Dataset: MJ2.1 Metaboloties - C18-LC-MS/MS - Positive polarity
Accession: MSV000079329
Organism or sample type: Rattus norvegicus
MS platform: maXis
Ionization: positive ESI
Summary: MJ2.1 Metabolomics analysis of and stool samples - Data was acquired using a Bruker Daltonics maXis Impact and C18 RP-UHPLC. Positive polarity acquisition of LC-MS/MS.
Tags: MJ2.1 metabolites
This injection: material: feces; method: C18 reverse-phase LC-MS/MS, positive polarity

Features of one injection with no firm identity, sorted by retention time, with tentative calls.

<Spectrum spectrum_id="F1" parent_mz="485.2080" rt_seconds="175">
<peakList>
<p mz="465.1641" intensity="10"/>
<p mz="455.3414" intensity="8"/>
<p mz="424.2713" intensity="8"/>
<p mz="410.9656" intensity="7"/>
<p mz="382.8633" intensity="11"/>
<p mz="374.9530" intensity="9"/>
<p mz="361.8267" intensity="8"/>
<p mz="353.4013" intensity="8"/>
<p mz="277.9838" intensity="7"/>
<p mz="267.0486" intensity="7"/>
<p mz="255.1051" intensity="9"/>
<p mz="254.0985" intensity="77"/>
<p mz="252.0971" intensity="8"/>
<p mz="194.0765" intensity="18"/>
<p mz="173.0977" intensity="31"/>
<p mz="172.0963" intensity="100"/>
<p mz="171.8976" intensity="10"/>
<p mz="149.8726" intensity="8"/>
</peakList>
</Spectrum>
Tentative composition C20H34N2NaO10+. A better scan would help confirm this.
Annotated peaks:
  m/z 172.0963 C8H14NO3+
  m/z 267.0486 C10H12NaO7+

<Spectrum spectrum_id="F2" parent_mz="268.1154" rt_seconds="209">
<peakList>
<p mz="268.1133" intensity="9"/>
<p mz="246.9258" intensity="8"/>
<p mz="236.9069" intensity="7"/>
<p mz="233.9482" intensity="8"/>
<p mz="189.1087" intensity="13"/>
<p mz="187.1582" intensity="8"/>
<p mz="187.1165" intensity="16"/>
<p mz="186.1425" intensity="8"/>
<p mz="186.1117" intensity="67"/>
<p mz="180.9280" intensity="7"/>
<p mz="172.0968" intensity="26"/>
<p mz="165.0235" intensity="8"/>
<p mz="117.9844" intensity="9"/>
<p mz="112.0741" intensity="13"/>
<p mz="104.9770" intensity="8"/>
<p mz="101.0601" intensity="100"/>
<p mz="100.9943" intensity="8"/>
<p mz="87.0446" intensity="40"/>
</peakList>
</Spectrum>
Tentative composition C11H19NNaO5+. Another ion of the same compound would help confirm this.
Annotated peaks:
  m/z 87.0446 C4H7O2+
  m/z 101.0601 C5H9O2+
  m/z 112.0741 C4H11NNaO+
  m/z 172.0968 C8H14NO3+
  m/z 186.1117 C9H16NO3+
  m/z 268.1133 C11H19NNaO5+ precursor

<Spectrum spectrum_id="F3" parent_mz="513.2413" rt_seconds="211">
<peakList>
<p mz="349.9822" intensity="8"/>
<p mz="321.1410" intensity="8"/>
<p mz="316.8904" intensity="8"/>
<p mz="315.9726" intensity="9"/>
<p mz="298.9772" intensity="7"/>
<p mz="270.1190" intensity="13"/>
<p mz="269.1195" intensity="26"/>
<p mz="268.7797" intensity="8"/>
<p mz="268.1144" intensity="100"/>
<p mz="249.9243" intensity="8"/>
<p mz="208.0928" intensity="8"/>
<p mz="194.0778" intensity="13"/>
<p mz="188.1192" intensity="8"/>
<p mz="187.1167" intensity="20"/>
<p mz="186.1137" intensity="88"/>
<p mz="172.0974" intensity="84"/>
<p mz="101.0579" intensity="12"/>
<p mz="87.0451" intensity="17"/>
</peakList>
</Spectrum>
Tentative composition C22H38N2NaO10+.
Annotated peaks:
  m/z 172.0974 C8H14NO3+
  m/z 186.1137 C10H15N2Na+•
  m/z 194.0778 C8H13NNaO3+
  m/z 268.1144 C11H19NNaO5+
  m/z 321.1410 C14H22N2NaO5+

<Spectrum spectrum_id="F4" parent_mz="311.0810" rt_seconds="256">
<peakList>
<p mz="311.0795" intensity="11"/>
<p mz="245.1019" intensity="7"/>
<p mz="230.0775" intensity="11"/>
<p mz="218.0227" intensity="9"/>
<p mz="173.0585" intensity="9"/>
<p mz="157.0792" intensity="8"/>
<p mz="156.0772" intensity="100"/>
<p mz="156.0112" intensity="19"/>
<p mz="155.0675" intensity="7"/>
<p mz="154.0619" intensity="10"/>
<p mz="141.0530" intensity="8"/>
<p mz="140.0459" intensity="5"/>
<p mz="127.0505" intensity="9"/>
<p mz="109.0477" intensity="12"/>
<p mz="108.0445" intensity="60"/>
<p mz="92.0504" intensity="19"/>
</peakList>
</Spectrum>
[M+H]+ of C12H14N4O4S, probably Sulfadimethoxine, COc1cc(NS(=O)(=O)c2ccc(N)cc2)nc(OC)n1. Likely class: Benzene and substituted derivatives.
Annotated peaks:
  m/z 92.0504 C6H6N+ (*c1ccc(N)cc1)
  m/z 108.0445 C6H6NO+
  m/z 127.0505 C5H7N2O2+
  m/z 140.0459 C5H6N3O2+
  m/z 154.0619 C6H8N3O2+ (*Nc1cc(OC)nc(OC)n1)
  m/z 156.0112 C6H6NO2S+ (*S(=O)(=O)c1ccc(N)cc1)
  m/z 156.0772 C6H10N3O2+ (*Nc1cc(OC)nc(OC)n1)
  m/z 218.0227 C6H8N3O4S+ (*S(=O)(=O)Nc1cc(OC)nc(OC)n1)
  m/z 311.0795 C12H15N4O4S+ precursor
Chance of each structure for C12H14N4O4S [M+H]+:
  Sulfadimethoxine, COc1cc(NS(=O)(=O)c2ccc(N)cc2)nc(OC)n1 0.76
  sulphamoprine, COc1cc(OC)nc(NS(=O)(=O)c2ccc(N)cc2)n1 0.09
  Sulfadoxine, COc1ncnc(NS(=O)(=O)c2ccc(N)cc2)c1OC 0.05
  none of these 0.10

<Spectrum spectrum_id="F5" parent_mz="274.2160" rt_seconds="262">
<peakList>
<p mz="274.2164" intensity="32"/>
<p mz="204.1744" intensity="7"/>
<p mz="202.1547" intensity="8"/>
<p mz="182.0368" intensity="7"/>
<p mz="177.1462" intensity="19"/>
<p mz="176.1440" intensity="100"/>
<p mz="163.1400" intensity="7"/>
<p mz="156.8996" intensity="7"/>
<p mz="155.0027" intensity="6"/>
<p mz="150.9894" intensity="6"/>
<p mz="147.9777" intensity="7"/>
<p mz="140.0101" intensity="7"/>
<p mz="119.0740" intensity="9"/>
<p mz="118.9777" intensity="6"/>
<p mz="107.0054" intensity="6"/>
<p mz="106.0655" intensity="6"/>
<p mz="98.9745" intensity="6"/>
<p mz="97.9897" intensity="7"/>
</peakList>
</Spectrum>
Tentative composition C18H28NO+.
Annotated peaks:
  m/z 106.0655 C7H8N+
  m/z 176.1440 C12H18N+
  m/z 204.1744 C14H22N+
  m/z 274.2164 C18H28NO+ precursor

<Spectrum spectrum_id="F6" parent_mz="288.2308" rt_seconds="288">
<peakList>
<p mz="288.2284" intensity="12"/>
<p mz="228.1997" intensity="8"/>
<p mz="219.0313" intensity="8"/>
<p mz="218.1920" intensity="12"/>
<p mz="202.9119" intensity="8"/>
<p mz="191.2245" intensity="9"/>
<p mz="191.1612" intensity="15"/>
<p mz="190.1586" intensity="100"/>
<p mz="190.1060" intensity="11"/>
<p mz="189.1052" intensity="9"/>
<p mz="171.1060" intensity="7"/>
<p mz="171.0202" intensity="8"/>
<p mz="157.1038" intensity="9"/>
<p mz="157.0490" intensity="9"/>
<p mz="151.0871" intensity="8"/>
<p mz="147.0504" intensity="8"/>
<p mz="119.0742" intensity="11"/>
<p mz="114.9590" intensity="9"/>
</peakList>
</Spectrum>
Likely formula C19H29NO ([M+H]+, ion C19H30NO+). A better scan would help confirm this.
Annotated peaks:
  m/z 190.1586 C13H20N+

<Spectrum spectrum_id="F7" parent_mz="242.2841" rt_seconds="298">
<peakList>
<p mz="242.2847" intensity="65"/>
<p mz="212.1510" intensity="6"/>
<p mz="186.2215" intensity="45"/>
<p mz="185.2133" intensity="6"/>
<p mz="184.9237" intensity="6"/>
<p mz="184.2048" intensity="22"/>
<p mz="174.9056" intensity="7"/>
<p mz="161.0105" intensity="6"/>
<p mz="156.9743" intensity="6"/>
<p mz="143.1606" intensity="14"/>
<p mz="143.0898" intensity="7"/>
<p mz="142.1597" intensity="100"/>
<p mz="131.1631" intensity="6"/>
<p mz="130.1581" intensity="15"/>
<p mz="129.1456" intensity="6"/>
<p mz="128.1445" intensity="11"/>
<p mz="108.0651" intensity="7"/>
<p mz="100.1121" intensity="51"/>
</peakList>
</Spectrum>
The ion is C16H36N+. Likely class: Organonitrogen compounds. A better scan would help confirm this.
Annotated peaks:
  m/z 100.1121 C6H14N+
  m/z 130.1581 C8H20N+
  m/z 142.1597 C9H20N+
  m/z 186.2215 C12H28N+
  m/z 242.2847 C16H36N+ precursor

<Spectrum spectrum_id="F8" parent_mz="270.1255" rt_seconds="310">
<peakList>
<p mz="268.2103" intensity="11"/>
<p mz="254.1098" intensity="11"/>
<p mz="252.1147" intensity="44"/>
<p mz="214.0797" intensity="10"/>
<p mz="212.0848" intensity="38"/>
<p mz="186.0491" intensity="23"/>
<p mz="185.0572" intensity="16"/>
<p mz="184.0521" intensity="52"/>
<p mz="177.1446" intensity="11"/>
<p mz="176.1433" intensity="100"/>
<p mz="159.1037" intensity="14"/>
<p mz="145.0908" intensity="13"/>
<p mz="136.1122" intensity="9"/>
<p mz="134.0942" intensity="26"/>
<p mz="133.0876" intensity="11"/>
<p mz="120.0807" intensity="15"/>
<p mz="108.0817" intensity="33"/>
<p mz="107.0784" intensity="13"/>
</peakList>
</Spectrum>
Tentative formulas, best first: C14H21ClNO2+ 0.29. Losses from the precursor: H2O to 252.1147. Fragments with one fitting formula: 136.1122 C9H14N+, 120.0807 C8H10N+.

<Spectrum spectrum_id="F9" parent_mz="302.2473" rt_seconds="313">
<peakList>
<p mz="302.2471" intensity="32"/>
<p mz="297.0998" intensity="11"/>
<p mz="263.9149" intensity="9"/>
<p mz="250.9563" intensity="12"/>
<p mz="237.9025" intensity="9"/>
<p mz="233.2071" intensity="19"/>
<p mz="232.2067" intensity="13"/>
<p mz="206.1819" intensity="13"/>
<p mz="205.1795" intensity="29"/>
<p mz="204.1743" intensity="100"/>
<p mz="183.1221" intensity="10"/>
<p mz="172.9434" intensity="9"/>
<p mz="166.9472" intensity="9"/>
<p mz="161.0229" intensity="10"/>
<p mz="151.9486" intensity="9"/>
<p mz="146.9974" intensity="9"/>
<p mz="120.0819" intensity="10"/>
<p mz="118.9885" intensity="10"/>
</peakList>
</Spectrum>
Tentative composition C20H32NO+.
Annotated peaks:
  m/z 204.1743 C14H22N+
  m/z 232.2067 C16H26N+
  m/z 302.2471 C20H32NO+ precursor

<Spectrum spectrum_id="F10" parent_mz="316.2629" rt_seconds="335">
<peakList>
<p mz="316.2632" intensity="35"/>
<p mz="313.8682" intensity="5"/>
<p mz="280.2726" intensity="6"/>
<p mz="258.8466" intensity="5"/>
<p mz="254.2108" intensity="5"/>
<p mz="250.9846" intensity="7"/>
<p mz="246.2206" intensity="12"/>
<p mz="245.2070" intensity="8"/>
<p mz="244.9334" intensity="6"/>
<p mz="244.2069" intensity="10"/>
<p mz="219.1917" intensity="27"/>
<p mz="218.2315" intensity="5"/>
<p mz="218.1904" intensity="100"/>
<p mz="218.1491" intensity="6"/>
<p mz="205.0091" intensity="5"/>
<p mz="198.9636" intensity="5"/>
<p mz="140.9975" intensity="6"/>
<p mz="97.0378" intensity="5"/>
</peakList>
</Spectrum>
Tentative composition C21H34NO+.
Annotated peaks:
  m/z 218.1904 C15H24N+
  m/z 244.2069 C17H26N+
  m/z 246.2206 C17H28N+
  m/z 316.2632 C21H34NO+ precursor

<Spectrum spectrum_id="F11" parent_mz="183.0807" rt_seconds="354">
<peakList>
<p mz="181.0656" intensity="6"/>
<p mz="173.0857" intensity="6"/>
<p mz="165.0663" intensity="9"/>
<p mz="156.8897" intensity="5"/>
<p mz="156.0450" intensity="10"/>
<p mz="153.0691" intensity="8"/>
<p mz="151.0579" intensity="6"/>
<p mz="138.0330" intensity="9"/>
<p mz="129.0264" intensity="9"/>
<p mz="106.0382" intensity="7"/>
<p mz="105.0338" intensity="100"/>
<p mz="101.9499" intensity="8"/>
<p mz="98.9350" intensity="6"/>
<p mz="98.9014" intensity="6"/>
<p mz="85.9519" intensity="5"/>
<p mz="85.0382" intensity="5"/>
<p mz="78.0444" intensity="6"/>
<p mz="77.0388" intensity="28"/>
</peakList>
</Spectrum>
Tentatively Benzophenone, O=C(c1ccccc1)c1ccccc1 (C13H10O, [M+H]+). Likely class: Benzene and substituted derivatives.
Annotated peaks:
  m/z 77.0388 C6H5+
  m/z 105.0338 C7H5O+
  m/z 153.0691 C12H9+
Chance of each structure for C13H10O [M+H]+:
  Benzophenone, O=C(c1ccccc1)c1ccccc1 0.56
  Atractylodin, CC=CC#CC#CC=Cc1ccco1 0.06
  2-(3-phenylpropa-1,2-dienyl)furan, C(=Cc1ccccc1)=Cc1ccco1 0.05
  none of these 0.33

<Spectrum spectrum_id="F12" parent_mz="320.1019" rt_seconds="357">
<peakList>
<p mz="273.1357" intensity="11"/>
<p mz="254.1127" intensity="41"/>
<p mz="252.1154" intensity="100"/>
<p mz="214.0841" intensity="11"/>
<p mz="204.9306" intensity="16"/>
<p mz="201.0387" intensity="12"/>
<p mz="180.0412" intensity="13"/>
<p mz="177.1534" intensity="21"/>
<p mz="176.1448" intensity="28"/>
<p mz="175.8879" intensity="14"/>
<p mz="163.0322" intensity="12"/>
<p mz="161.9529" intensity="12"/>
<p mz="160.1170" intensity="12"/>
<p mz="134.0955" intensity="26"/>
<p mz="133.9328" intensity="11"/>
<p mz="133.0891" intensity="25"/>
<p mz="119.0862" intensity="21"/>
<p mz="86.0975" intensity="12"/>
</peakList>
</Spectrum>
The ion is C15H20ClNNaO3+. A better scan would help confirm this.

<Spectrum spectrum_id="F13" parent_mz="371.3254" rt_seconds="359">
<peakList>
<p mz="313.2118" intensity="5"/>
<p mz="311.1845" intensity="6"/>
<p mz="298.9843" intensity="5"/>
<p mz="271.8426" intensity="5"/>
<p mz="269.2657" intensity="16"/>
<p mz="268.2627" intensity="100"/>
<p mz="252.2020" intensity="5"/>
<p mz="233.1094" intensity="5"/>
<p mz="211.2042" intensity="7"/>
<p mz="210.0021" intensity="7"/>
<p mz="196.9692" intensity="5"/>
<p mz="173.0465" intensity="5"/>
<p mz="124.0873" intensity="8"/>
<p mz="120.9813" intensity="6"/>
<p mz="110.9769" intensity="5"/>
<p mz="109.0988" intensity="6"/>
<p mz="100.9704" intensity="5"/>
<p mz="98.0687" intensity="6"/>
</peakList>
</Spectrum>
Tentative composition C21H43N2O3+.
Annotated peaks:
  m/z 268.2627 C17H34NO+

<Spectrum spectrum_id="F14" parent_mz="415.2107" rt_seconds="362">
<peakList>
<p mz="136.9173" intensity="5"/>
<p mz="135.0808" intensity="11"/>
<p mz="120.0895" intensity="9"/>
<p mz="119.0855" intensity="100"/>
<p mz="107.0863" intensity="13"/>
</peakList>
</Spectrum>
Likely formula C24H30O6 ([M+H]+, ion C24H31O6+).
Annotated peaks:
  m/z 107.0863 C8H11+
  m/z 119.0855 C9H11+
  m/z 135.0808 C9H11O+

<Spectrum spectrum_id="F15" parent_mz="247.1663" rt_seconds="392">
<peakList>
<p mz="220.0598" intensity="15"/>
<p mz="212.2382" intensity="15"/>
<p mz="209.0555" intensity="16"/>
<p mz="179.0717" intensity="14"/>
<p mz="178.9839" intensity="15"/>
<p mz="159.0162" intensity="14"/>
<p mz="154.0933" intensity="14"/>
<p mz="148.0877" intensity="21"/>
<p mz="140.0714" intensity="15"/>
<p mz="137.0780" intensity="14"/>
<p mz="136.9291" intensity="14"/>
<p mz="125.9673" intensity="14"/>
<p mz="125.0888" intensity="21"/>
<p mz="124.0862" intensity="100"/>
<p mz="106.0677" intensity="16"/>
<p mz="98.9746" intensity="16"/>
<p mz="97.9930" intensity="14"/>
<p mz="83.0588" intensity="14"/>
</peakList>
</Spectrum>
Tentative composition C12H19N6+. The call may need more than this one scan. Much of the strong signal is not assigned to this ion.

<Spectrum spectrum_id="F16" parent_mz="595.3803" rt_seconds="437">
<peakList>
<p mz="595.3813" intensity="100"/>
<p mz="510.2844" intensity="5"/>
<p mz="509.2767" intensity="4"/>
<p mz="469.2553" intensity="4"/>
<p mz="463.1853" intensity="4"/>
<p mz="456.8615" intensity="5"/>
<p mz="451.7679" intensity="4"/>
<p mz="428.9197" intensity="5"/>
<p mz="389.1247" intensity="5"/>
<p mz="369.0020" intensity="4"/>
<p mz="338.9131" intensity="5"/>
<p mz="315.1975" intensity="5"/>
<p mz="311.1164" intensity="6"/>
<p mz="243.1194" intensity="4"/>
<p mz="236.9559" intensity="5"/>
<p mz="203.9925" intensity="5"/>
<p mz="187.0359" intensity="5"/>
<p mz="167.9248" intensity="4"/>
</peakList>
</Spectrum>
The ion is C31H56NaO9+. Another ion of the same compound would help confirm this.

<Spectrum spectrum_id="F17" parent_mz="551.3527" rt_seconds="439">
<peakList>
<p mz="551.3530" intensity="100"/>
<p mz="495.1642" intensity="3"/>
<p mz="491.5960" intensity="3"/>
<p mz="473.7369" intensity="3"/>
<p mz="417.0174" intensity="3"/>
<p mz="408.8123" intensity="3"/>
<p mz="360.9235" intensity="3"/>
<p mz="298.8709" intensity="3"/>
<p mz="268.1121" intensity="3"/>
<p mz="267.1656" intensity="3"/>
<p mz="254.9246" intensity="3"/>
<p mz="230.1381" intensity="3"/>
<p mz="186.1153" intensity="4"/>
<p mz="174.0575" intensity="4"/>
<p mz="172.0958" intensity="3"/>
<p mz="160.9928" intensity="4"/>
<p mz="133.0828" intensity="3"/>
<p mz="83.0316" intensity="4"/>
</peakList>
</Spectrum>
Tentative composition C29H52NaO8+. Another ion of the same compound would help confirm this.

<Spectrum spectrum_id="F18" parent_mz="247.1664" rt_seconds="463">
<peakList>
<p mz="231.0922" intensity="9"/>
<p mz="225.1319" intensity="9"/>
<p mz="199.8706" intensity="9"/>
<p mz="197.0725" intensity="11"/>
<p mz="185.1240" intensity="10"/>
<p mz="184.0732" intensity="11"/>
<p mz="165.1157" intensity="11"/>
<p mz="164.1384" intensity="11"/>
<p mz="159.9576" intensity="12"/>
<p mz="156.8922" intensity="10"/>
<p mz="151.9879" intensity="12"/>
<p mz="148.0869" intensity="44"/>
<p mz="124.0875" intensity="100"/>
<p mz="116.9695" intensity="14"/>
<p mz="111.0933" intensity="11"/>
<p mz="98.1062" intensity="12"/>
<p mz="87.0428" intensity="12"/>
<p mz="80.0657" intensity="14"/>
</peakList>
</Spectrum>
Tentative composition C12H19N6+. A better scan would help confirm this.
Annotated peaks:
  m/z 124.0875 C6H10N3+
  m/z 148.0869 C8H10N3+

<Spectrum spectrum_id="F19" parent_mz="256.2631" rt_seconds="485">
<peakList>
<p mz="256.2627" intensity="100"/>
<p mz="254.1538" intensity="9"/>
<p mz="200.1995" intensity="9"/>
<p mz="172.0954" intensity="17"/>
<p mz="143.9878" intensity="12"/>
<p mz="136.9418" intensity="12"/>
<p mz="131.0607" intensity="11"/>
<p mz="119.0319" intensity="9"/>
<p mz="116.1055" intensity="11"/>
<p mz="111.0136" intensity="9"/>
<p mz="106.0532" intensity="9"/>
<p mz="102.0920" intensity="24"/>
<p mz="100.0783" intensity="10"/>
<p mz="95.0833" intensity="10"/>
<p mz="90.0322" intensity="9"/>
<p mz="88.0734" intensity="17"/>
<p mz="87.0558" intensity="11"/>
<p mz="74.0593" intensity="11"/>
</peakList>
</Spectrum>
Tentative composition C16H34NO+.

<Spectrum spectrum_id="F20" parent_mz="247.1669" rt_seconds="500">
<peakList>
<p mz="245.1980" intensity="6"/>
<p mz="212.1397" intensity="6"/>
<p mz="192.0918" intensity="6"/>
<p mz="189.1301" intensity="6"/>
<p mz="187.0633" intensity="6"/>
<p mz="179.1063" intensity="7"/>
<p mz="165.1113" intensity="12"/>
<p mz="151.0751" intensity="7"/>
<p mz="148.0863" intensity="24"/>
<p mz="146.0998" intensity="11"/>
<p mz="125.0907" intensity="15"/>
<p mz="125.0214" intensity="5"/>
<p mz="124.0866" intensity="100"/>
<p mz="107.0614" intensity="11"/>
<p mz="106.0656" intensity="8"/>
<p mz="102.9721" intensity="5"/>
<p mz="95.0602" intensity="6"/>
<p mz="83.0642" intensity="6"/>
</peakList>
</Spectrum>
Tentative composition C12H19N6+. A better scan would help confirm this.
Annotated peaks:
  m/z 95.0602 C5H7N2+
  m/z 106.0656 C7H8N+
  m/z 124.0866 C6H10N3+
  m/z 148.0863 C8H10N3+

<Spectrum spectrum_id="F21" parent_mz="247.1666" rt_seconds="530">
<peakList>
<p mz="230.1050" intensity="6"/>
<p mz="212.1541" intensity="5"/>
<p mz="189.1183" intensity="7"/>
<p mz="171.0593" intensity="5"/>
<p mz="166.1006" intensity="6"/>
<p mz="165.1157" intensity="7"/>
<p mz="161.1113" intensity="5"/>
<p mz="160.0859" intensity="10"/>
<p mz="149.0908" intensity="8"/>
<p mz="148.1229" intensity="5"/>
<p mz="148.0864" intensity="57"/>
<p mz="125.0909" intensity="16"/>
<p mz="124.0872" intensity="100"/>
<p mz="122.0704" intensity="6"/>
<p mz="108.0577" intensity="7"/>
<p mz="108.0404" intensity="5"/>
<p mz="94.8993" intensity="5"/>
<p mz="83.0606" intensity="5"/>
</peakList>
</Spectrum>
The ion is C12H19N6+. A better scan would help confirm this.
Annotated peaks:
  m/z 83.0606 C4H7N2+
  m/z 122.0704 C6H8N3+
  m/z 124.0872 C6H10N3+
  m/z 148.0864 C8H10N3+

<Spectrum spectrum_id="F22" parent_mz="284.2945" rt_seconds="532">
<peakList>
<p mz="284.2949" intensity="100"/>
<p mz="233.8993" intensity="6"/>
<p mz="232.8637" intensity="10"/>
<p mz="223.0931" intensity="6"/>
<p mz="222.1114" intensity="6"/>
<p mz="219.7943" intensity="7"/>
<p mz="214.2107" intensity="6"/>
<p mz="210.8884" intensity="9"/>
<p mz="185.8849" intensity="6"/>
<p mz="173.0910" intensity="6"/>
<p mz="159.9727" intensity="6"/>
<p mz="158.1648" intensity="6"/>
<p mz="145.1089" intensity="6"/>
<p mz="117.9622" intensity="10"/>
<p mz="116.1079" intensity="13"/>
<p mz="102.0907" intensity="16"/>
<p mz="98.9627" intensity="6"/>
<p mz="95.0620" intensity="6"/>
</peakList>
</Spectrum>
Likely formula C18H37NO ([M+H]+, ion C18H38NO+).

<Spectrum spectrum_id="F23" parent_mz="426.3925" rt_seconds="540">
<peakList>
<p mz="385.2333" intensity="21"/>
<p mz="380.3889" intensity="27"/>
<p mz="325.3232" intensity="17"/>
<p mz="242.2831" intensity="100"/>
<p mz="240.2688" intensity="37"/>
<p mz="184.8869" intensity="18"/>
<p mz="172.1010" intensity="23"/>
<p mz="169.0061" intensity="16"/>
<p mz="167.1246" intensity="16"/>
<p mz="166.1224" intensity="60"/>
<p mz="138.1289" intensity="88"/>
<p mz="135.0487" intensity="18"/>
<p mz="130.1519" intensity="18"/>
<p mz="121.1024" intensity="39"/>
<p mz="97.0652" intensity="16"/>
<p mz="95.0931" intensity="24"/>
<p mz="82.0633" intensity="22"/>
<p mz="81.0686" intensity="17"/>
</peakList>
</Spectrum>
Tentative composition C26H52NO3+.

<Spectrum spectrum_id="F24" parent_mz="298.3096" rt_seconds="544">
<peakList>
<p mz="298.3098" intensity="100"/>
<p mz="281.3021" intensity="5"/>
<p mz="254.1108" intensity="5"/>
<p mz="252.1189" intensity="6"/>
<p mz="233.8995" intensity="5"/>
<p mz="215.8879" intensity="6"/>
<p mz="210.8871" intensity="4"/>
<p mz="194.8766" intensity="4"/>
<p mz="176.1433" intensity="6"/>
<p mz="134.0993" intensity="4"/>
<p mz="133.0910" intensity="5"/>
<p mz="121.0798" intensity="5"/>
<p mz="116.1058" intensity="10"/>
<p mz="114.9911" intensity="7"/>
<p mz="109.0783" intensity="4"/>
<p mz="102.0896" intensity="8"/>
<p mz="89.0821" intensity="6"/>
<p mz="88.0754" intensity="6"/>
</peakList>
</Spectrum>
Likely formula C19H39NO ([M+H]+, ion C19H40NO+).

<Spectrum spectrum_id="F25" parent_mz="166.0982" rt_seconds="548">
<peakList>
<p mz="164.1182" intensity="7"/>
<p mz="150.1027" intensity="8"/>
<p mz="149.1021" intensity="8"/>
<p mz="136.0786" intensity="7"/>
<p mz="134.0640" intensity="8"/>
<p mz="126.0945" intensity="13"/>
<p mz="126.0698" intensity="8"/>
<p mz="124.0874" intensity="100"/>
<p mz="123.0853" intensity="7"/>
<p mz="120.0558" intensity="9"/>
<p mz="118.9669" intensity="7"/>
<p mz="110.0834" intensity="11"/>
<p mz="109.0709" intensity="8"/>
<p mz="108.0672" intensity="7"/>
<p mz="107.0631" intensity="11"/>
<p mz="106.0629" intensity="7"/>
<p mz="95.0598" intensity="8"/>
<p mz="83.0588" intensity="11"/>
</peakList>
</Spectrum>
Likely formula C8H11N3O ([M+H]+, ion C8H12N3O+). A better scan would help confirm this.
Annotated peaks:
  m/z 95.0598 C5H7N2+
  m/z 120.0558 C6H6N3+
  m/z 124.0874 C6H10N3+
